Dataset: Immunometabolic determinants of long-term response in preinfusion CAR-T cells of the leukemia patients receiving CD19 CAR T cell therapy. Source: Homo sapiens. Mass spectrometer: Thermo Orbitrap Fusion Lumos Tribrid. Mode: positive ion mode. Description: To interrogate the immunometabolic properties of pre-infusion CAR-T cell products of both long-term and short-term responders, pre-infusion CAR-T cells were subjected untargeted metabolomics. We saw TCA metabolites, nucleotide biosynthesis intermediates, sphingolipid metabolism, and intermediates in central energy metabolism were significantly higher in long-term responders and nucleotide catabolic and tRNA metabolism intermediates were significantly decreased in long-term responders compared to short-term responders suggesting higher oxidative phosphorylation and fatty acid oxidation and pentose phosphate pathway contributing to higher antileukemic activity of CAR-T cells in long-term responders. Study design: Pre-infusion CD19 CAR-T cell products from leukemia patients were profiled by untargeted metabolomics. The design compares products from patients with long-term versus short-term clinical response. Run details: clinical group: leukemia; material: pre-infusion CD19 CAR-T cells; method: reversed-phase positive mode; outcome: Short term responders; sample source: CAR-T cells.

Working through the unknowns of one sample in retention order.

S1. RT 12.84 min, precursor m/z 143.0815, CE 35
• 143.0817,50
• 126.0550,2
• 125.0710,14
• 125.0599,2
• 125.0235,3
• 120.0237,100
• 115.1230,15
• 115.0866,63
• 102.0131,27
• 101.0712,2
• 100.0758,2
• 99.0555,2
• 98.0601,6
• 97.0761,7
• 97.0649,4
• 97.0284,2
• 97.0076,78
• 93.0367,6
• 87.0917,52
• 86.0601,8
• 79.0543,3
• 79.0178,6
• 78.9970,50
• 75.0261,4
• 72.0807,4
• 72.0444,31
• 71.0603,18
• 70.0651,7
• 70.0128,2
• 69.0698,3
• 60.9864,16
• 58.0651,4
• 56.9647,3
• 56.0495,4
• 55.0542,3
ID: The ion is C6H11N2O2+. Much of the strong signal is not assigned to this ion. The spectrum may be mixed.

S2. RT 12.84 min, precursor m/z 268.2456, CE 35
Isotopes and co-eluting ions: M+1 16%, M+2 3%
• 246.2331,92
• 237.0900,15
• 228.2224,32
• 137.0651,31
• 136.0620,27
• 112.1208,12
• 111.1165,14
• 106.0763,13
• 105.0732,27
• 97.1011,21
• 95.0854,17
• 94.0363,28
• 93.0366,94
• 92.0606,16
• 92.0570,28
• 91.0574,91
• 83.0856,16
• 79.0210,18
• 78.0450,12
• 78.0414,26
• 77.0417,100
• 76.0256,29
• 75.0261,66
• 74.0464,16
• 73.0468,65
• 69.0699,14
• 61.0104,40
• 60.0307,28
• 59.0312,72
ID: No confident match or formula.

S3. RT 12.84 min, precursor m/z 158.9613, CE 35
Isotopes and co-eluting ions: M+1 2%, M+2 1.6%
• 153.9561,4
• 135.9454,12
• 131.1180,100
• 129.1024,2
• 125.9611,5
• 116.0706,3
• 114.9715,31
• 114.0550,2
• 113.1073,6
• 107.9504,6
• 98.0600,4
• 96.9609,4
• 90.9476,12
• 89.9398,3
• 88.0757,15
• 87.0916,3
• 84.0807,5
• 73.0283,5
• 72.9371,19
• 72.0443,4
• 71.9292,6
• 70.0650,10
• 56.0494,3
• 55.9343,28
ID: Likely iron adduct ion: FeC3H5NO3+.
